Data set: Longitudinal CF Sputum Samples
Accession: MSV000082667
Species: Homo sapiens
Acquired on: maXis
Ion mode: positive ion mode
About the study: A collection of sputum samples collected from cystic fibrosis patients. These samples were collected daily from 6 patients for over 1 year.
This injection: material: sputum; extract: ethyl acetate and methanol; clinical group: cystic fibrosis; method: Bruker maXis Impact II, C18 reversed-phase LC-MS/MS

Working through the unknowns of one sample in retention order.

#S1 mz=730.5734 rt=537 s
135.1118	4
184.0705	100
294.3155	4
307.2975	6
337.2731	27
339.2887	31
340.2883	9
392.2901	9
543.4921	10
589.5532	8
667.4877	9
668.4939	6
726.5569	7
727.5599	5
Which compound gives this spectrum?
Composition C41H81NO7P+; not identified further.

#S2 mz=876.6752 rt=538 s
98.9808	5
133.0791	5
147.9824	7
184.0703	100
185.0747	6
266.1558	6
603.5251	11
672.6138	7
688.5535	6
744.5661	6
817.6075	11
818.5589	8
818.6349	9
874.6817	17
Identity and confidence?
Ion formula probably C52H95NO7P+. A better scan would help confirm this.

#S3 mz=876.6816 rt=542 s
146.9797	6
184.0711	100 <C5H15NO4P+>
437.2609	4
603.5316	7 <C39H71O4+>
760.5351	4
814.5874	6
815.5870	5
816.5905	5
817.6104	16 <C49H86O7P+>
818.6068	9 <C48H85NO7P+>
819.6102	10
873.6508	8
874.6682	9
876.6840	18 <C52H95NO7P+ (precursor)>
Which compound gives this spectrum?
Likely the lipid PC O-44:6 (C52H94NO7P, [M+H]+).

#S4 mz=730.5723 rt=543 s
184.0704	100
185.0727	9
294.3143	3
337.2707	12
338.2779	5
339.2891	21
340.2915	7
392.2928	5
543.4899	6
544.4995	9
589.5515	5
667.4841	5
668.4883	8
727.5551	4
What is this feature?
Composition C41H81NO7P+; not identified further.

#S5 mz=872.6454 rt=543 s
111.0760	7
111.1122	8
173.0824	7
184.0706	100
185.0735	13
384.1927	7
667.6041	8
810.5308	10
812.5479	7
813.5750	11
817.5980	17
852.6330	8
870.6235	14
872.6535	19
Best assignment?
Ion formula probably C52H91NO7P+. A better scan would help confirm this.

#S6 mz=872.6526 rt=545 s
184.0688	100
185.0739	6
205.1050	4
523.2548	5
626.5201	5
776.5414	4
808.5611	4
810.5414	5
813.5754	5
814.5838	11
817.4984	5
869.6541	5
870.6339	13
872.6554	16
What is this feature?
Ion formula probably C52H91NO7P+. A better scan would help confirm this.

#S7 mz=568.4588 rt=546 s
102.0899	13 <C5H12NO+>
123.1121	18
231.0168	8
282.2770	22 <C18H36NO+>
283.2747	13
310.3071	17 <C20H40NO+>
311.2940	24 <C20H39O2+>
328.3113	10
368.3489	100 <C23H46NO2+>
369.3542	41
386.7099	9
390.7904	8
394.3679	9 <C25H48NO2+>
568.4523	29 <C33H62NO6+ (precursor)>
Annotation?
Likely formula C33H61NO6 ([M+H]+, ion C33H62NO6+).
Structure candidates for C33H61NO6 [M+H]+, most likely first: CCCCCCCCCCCCCCCCCC(=O)OCCN1C(C)(C)CC(OC(=O)CCC(=O)O)CC1(C)C (in silico) (0.21); not listed (0.79)

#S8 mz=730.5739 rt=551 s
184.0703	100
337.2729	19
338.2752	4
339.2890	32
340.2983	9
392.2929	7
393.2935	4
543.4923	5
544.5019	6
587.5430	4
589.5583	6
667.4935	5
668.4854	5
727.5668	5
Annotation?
Composition C41H81NO7P+; not identified further.

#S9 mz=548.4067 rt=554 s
155.0058	10
250.2427	4
278.2875	7
310.3480	4
359.3574	4
360.3750	4
376.3925	100 <C26H50N+>
377.3992	32
378.4066	6 <C26H52N+>
394.4052	43 <C26H52NO+>
395.4120	13
474.3702	12 <C26H53NO4P+>
530.4017	6
548.4108	24 <C29H59NO6P+ (precursor)>
Annotation?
Likely the lipid LPE O-24:2 (C29H58NO6P, [M+H]+).

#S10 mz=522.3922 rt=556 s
98.9792	10
110.0714	9
134.9799	10
177.1109	7
184.0707	10
198.0497	8
350.3782	100 <C24H48N+>
351.3869	8
352.3775	9
368.3860	19 <C24H50NO+>
369.3787	7
376.9296	5
396.0932	8
Which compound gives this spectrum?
Likely the lipid LPE O-22:1 (C27H56NO6P, [M+H]+).

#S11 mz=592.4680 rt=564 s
86.0910	6
104.1018	97
104.1226	7
105.1037	8
124.9985	8 <C2H6O4P+>
181.0269	5
184.0712	100 <C5H15NO4P+>
185.0677	5
285.2543	6 <C21H33+>
310.3258	5
531.3170	6
589.5502	5
590.4661	8
592.4693	38
Best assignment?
Likely formula C32H66NO6P ([M+H]+, ion C32H67NO6P+). Class: Glycerophospholipids. A better scan would help confirm this.

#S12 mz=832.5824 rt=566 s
124.9941	6
146.9805	7 <C2H5NaO4P+>
184.0708	100
186.0741	7
628.5369	4
647.4914	3
649.5189	16
650.5237	8
651.5320	4
773.5039	30 <C43H75NaO8P+>
774.5189	6
776.6024	4
830.5671	4
832.5811	23 <C46H84NNaO8P+ (precursor)>
Annotation?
Ion formula probably C46H84NNaO8P+. Class: Glycerophospholipids.

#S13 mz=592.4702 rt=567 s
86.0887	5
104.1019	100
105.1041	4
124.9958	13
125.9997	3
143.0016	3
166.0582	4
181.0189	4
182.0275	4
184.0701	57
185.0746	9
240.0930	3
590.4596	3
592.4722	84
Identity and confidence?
Composition C32H67NO6P+; not identified further. A better scan would help confirm this. Some main peaks are unassigned, so the spectrum may be mixed.

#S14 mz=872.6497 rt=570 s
86.0929	8
184.0711	100
184.1110	7 <C13H14N+>
239.2400	5
669.5933	5
691.5932	7
812.5618	9
813.5914	5
814.5649	5 <C48H81NO7P+>
814.6110	4 <C49H85NO6P+>
815.5878	5 <C49H84O7P+>
817.5806	6
870.7330	5
872.6475	14 <C52H91NO7P+ (precursor)>
Which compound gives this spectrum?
Ion formula probably C52H91NO7P+.

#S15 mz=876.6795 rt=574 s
104.1004	5
146.9786	9
147.9781	5 <C3H3NO4P+>
184.0715	100 <C5H15NO4P+>
299.1985	4
671.6242	8
693.6172	6
813.5897	5
815.5724	5
817.5808	6
817.6581	5
873.6479	5
874.6591	11
876.6754	35 <C52H95NO7P+ (precursor)>
What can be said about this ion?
Tentatively the lipid PC O-44:6 (C52H94NO7P, [M+H]+).

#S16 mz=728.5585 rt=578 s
184.0713	100 <C5H15NO4P+>
307.3026	6
337.2714	18 <C21H37O3+>
339.2862	24 <C21H39O3+>
340.2926	7
361.2739	18 <C23H37O3+>
362.2759	17
392.2947	5
542.4915	13 <C36H64NO2+>
589.5568	6 <C39H73O3+>
666.4836	10 <C38H69NO6P+>
667.4853	8
725.5502	5
726.5566	6
Which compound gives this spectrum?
Likely formula C41H78NO7P ([M+H]+, ion C41H79NO7P+). Class: Glycerophospholipids.

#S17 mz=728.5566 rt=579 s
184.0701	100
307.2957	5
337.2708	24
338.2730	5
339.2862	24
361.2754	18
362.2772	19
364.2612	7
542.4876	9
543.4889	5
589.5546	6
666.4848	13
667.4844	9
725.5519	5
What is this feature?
Composition C41H79NO7P+; not identified further.

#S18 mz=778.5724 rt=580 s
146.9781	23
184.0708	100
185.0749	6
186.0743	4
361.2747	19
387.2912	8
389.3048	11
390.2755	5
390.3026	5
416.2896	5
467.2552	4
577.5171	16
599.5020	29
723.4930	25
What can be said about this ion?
Ion formula probably C45H81NO7P+.

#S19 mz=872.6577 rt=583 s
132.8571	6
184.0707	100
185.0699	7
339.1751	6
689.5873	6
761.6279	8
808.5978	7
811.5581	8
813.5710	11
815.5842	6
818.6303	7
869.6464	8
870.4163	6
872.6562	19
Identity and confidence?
Ion formula probably C52H91NO7P+. A better scan would help confirm this.

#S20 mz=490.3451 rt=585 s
99.0445	3
249.0667	16 <C13H14O3P+>
305.1273	47 <C17H22O3P+>
306.1319	13
361.1918	100 <C21H30O3P+>
362.1974	33
363.1959	6
417.2527	33 <C25H38O3P+>
418.2538	4
473.3177	11 <C29H46O3P+>
What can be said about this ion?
Ion formula probably C29H49NO3P+. Class: Benzene and substituted derivatives. A better scan would help confirm this.
Structure candidates for C29H45O3P [M+NH4]+, most likely first: bis(2,4-ditert-butylphenyl) methyl phosphite, COP(Oc1ccc(C(C)(C)C)cc1C(C)(C)C)Oc1ccc(C(C)(C)C)cc1C(C)(C)C (0.29); CC(C)(C)c1ccc(OP(C)(=O)Oc2ccc(C(C)(C)C)cc2C(C)(C)C)c(C(C)(C)C)c1 (0.08); not listed (0.63)

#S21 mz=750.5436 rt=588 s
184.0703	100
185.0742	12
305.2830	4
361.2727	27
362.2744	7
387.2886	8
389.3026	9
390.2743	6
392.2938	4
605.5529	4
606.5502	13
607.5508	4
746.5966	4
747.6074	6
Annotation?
Composition C43H77NO7P+; not identified further.

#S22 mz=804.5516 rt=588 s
146.9764	6
184.0712	100 <C5H15NO4P+>
185.0724	5
603.5292	5
621.4766	10
622.4871	5
625.5135	10
745.4785	9 <C43H70O8P+>
746.4884	4
749.5061	8 <C43H74O8P+>
802.6680	5
804.5502	17 <C46H79NO8P+ (precursor)>
Best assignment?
Likely the lipid PC 38:7 (C46H78NO8P, [M+H]+).

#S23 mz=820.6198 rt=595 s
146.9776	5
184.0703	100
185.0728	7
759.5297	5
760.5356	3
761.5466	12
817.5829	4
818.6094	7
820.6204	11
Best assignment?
Composition C48H87NO7P+; not identified further. A better scan would help confirm this.

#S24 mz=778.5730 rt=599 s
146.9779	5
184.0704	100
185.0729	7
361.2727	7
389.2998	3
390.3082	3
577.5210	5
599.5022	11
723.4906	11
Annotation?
Ion formula probably C45H81NO7P+.

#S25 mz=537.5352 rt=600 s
109.0964	7
137.1273	3
167.1010	5
254.2408	6
256.2556	5
281.2973	8
282.2779	100 <C18H36NO+>
283.2783	29
299.3043	11 <C18H39N2O+>
311.2798	9
What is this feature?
Tentatively N-[2-(hexadecanoylamino)ethyl]hexadecanamide, CCCCCCCCCCCCCCCC(=O)NCCNC(=O)CCCCCCCCCCCCCCC or a related isomer (C34H68N2O2, [M+H]+). Class: Fatty Acyls. A better scan would help confirm this.
Structure candidates for C34H68N2O2 [M+H]+, most likely first: N-[2-(hexadecanoylamino)ethyl]hexadecanamide, CCCCCCCCCCCCCCCC(=O)NCCNC(=O)CCCCCCCCCCCCCCC (0.53); not listed (0.47)

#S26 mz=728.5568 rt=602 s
121.1006	6 <C9H13+>
146.9783	20
184.0713	100 <C5H15NO4P+>
337.2713	11 <C21H37O3+>
338.2746	7
339.2886	63 <C21H39O3+>
340.2916	18
362.2733	9
523.4796	10
545.4479	14
587.5397	6 <C39H71O3+>
589.5583	15 <C39H73O3+>
668.4884	8
669.4458	17
What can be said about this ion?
Composition C41H79NO7P+; not identified further. Class: Glycerophospholipids. A better scan would help confirm this.

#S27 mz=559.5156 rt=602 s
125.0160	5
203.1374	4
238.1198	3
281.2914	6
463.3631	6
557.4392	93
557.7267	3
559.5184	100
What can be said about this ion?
Ion formula probably C34H68N2NaO2+. This ion alone may not settle the call.

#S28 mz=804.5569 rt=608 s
86.0917	5
146.9824	4 <C4H4O4P+>
184.0713	100 <C5H15NO4P+>
185.0740	5
361.2773	7
387.2783	4
603.5792	4
621.4824	6
625.5144	5
731.4059	5
745.4716	9 <C43H70O8P+>
749.5074	10 <C43H74O8P+>
750.5232	4
804.5499	10 <C46H79NO8P+ (precursor)>
What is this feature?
Ion formula probably C46H79NO8P+.

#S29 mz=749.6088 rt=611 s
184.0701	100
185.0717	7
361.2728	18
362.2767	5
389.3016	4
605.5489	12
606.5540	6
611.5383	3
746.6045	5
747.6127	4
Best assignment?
Ion formula probably C41H86N2O7P+. This ion alone may not settle the call.
